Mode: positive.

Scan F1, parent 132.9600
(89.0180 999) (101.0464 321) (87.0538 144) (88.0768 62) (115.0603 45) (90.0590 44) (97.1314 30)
Reads as inorganic or metal-containing ion. This scan alone may not settle the call. Observed at 8.5 min.

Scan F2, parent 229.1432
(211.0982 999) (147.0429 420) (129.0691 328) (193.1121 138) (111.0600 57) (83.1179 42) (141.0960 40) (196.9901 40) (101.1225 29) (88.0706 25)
Best ion formula, uncertain: C12H21O4+. This scan alone may not settle the call. Some main peaks are unassigned, so the spectrum may be mixed. Observed at 8.5 min.

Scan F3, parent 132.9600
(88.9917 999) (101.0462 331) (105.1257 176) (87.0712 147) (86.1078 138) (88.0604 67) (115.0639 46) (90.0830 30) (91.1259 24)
Reads as inorganic or metal-containing ion. This scan alone may not settle the call. Observed at 8.5 min.

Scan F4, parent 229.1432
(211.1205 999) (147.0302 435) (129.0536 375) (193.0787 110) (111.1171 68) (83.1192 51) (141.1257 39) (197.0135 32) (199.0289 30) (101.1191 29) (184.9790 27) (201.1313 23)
Best ion formula, uncertain: C12H21O4+. This scan alone may not settle the call. Some main peaks are unassigned, so the spectrum may be mixed. Observed at 8.5 min.

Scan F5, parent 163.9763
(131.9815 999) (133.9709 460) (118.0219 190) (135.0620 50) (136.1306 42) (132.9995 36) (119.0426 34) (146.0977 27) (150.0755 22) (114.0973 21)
Reads as inorganic or metal-containing ion. This scan alone may not settle the call. Observed at 8.5 min.

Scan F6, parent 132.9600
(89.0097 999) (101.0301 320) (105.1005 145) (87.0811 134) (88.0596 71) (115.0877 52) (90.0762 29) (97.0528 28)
Reads as inorganic or metal-containing ion. This scan alone may not settle the call. Observed at 8.5 min.

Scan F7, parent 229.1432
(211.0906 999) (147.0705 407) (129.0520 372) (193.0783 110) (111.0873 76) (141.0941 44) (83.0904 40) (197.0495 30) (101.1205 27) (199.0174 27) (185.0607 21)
Composition C12H21O4+; not identified further. This scan alone may not settle the call. Some main peaks are unassigned, so the spectrum may be mixed. Observed at 8.5 min.

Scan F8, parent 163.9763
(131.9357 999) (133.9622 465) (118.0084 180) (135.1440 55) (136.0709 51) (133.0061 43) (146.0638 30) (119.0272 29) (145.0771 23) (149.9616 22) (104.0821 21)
Reads as inorganic or metal-containing ion. This scan alone may not settle the call. Observed at 8.5 min.

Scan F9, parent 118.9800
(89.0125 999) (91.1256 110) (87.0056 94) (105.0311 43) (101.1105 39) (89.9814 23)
Reads as inorganic or metal-containing ion. This scan alone may not settle the call. Observed at 8.5 min.

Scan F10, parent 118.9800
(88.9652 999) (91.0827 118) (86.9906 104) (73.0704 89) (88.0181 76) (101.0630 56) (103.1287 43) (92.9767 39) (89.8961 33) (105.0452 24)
Reads as inorganic or metal-containing ion. This scan alone may not settle the call. Observed at 8.5 min.

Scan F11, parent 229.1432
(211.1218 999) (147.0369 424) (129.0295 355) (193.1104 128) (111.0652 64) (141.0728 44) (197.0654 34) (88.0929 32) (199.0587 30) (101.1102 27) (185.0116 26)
Best ion formula, uncertain: C12H21O4+. This scan alone may not settle the call. Some main peaks are unassigned, so the spectrum may be mixed. Observed at 8.5 min.

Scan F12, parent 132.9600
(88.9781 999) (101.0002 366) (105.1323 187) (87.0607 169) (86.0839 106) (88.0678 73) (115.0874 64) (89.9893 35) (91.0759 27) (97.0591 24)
Reads as inorganic or metal-containing ion. This scan alone may not settle the call. Observed at 8.5 min.

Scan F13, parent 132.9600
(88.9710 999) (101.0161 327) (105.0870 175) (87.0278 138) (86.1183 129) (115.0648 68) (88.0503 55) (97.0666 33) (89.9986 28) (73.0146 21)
Reads as inorganic or metal-containing ion. This scan alone may not settle the call. Observed at 8.5 min.

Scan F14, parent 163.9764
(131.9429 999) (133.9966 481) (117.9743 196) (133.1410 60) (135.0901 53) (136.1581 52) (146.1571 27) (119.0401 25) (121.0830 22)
Reads as inorganic or metal-containing ion. This scan alone may not settle the call. Observed at 8.5 min.

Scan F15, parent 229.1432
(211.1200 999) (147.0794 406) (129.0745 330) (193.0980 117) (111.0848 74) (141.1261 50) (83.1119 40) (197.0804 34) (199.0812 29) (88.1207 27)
Best ion formula, uncertain: C12H21O4+. This scan alone may not settle the call. Some main peaks are unassigned, so the spectrum may be mixed. Observed at 8.5 min.

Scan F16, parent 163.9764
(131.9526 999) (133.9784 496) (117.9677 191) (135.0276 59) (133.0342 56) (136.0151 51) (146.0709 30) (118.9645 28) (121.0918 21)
Reads as inorganic or metal-containing ion. This scan alone may not settle the call. Observed at 8.5 min.

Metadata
Source: Homo sapiens
Mass spectrometer: LTQ Orbitrap Velos (Thermo Scientific)
Sample metadata: material: maternal plasma
Data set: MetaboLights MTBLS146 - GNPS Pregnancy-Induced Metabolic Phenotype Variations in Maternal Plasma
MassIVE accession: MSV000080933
